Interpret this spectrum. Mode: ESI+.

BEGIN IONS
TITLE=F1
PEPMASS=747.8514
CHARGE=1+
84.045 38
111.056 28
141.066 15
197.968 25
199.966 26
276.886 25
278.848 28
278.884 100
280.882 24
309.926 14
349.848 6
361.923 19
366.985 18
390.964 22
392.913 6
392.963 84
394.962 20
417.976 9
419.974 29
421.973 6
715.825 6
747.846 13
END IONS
No confident match or formula. RT = 4.2 min

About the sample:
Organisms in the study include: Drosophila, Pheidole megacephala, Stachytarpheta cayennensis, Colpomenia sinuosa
MS platform: Q Exactive
Latitude and longitude as deposited: 21.64 N, 158.07 W
Method: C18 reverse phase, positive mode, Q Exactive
Extract: methanol-water (4:1)
Material: insect
Dataset: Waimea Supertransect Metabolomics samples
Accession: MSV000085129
